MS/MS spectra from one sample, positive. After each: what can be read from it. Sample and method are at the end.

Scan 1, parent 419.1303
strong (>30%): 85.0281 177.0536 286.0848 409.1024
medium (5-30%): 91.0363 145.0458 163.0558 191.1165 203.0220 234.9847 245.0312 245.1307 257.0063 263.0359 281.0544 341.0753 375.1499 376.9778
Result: Low-mass fragments fit 85.0281 C4H5O2+. Retention 0.6 min.

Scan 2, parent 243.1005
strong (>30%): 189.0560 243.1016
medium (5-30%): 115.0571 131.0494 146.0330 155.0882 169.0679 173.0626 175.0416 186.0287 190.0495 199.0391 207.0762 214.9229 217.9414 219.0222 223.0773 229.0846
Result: Best ion formula, uncertain: C15H15O3+. Retention 0.6 min.

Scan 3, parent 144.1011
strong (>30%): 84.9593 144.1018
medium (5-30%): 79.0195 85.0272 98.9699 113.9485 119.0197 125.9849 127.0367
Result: Best ion formula, uncertain: C7H14NO2+. This scan alone may not settle the call. Retention 0.6 min.

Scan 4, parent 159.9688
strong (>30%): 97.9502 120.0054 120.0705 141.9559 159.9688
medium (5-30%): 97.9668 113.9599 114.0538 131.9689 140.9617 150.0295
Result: Reads as inorganic or metal-containing ion. This scan alone may not settle the call. (p = 0.74). Retention 0.6 min.

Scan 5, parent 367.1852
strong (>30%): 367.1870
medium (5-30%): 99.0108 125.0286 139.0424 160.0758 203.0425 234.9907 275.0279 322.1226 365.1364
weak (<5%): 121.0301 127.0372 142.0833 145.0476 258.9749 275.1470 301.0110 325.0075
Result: Composition C18H27N2O6+; not identified further. This scan alone may not settle the call. Retention 0.6 min.

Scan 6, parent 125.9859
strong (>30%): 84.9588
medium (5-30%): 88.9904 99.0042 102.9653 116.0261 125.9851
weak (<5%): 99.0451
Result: Reads as inorganic or metal-containing ion. (p = 0.80). Retention 0.6 min.

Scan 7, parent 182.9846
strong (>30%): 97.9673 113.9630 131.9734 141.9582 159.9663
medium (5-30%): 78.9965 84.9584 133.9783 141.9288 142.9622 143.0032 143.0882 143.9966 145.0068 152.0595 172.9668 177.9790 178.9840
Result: Reads as inorganic or metal-containing ion. (p = 0.80). Retention 0.7 min.

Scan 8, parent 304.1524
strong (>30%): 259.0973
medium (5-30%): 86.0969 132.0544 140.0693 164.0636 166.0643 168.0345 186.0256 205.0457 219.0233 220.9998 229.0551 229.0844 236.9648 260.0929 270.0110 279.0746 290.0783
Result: Best ion formula, uncertain: C17H22NO4+. This scan alone may not settle the call. (p = 0.73). Retention 0.7 min.
Annotated peaks: m/z 260.0929 C14H14NO4+ loss of C3H8; m/z 259.0973 C15H15O4+ loss of C2H7N; m/z 229.0844 C14H13O3+ loss of C3H9NO; m/z 166.0643 C12H8N+; m/z 140.0693 C7H10NO2+; m/z 86.0969 C5H12N+

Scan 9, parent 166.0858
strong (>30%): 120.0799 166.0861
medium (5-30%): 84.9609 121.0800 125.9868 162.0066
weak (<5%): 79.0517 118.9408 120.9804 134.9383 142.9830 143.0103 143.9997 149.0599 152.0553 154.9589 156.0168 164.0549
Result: [M+H]+ of C9H11NO2, probably Phenylalanine, NC(Cc1ccccc1)C(=O)O. This scan alone may not settle the call. (p = 0.81). Retention 0.8 min.
Structure candidates for C9H11NO2 [M+H]+, most likely first: Phenylalanine, NC(Cc1ccccc1)C(=O)O, p=0.81; something else, p=0.19
Annotated peaks: m/z 166.0861 C9H12NO2+ precursor; m/z 149.0599 C9H9O2+ loss of NH3; m/z 120.0799 C8H10N+ phenylalanine immonium

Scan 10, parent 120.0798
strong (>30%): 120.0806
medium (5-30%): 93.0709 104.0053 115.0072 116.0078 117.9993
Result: Composition C8H10N+; not identified further. This scan alone may not settle the call. Retention 0.8 min.

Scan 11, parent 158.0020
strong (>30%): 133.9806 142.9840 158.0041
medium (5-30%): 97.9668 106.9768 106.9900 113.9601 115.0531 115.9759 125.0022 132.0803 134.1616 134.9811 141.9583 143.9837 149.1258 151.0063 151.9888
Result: Reads as inorganic or metal-containing ion. (p = 0.80). Retention 0.9 min.

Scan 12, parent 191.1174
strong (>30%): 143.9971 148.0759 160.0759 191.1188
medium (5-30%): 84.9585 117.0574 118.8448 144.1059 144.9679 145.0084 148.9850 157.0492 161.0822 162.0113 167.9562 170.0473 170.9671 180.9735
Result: Likely formula C11H14N2O ([M+H]+, ion C11H15N2O+). (p = 0.83). Retention 0.9 min.
Structure candidates for C11H14N2O [M+H]+, most likely first: Norpsilocin, CNCCc1c[nH]c2cccc(O)c12, p=0.30; N-Methylserotonin, CNCCc1c[nH]c2ccc(O)cc12, p=0.17; N'-(1-benzofuran-3-yl)-N,N'-dimethylmethanediamine, CNCN(C)c1coc2ccccc12, p=0.04; something else, p=0.49
Annotated peaks: m/z 191.1188 C11H15N2O+ precursor; m/z 160.0759 C10H10NO+ loss of CH5N; m/z 148.0759 C9H10NO+ loss of C2H5N

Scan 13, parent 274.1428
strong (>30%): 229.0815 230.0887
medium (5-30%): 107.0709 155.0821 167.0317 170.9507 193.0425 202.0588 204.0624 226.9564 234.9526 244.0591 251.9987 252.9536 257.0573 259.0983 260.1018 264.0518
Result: Best ion formula, uncertain: C16H20NO3+. This scan alone may not settle the call. Some main peaks are unassigned, so the spectrum may be mixed. Retention 1.0 min.

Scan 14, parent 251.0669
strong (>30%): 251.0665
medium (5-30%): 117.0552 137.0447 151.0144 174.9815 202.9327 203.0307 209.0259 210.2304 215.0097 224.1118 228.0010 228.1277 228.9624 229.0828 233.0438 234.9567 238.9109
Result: Composition C14H12NaO3+; not identified further. This ion alone may not settle the call. Retention 1.0 min.

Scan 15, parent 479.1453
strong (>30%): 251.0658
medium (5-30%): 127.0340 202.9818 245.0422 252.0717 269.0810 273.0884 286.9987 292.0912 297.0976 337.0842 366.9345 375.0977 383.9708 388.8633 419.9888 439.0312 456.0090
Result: Composition C28H24NaO6+; not identified further. This scan alone may not settle the call. (p = 0.97). Retention 1.1 min.
Annotated peaks: m/z 269.0810 C16H13O4+; m/z 251.0658 C14H12NaO3+

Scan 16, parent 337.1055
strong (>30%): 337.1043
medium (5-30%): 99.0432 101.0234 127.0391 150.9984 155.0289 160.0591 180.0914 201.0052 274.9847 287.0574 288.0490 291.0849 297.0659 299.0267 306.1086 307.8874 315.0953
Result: Best ion formula, uncertain: C18H18NaO5+. This scan alone may not settle the call. Retention 1.1 min.

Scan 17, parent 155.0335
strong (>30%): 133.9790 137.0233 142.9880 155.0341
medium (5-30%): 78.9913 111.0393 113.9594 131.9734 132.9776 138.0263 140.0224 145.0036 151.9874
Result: Composition C7H7O4+; not identified further. This scan alone may not settle the call. Retention 1.1 min.

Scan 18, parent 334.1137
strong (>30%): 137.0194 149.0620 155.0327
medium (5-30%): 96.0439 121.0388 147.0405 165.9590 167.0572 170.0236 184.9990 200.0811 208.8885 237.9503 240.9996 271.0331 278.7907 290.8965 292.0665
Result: Composition C13H20NO9+; not identified further. This scan alone may not settle the call. Some main peaks are unassigned, so the spectrum may be mixed. Retention 1.1 min.

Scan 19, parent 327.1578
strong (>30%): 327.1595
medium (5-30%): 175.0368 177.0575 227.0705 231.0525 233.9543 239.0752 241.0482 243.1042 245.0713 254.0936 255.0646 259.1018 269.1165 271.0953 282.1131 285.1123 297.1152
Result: Best ion formula, uncertain: C20H23O4+. Retention 1.1 min.

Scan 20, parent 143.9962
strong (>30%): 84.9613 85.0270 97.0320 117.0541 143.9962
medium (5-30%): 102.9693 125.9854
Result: Reads as inorganic or metal-containing ion. This scan alone may not settle the call. (p = 0.71). Retention 1.2 min.

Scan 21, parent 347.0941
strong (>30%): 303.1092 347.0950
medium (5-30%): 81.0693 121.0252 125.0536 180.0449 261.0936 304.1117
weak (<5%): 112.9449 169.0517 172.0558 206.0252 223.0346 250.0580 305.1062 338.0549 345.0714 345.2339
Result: Best ion formula, uncertain: C12H20NaO10+. This scan alone may not settle the call. Retention 1.2 min.

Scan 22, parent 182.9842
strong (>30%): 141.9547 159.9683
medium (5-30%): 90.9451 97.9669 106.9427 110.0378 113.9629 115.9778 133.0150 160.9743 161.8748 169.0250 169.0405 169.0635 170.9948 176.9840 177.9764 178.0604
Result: Reads as inorganic or metal-containing ion. This scan alone may not settle the call. (p = 0.74). Retention 1.2 min.

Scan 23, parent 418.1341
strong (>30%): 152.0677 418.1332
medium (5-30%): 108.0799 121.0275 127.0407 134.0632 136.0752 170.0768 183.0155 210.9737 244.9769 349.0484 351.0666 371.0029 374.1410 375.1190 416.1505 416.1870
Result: Best ion formula, uncertain: C17H24NO11+. Retention 1.2 min.

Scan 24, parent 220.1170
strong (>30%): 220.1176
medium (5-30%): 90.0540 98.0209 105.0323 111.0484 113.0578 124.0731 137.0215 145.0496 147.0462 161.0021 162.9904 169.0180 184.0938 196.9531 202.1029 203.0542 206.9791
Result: Best ion formula, uncertain: C9H18NO5+. Retention 1.3 min.

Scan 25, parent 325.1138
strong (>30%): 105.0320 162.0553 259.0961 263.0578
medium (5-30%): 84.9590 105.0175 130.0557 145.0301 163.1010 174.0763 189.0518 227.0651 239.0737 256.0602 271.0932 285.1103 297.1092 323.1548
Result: Composition C12H21O10+; not identified further. This scan alone may not settle the call. Some main peaks are unassigned, so the spectrum may be mixed. Retention 1.3 min.

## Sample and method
Organism or sample type: Citrus sinensis
Acquired on: maXis 4G
Preparation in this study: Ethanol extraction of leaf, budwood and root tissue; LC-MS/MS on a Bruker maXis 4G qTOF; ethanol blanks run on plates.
Sample: strain: Valencia scion; disease rating: 3.5; setting: orchard grove; extract: ethanol; material: Leaf; genotype: rootstock Swingle
Data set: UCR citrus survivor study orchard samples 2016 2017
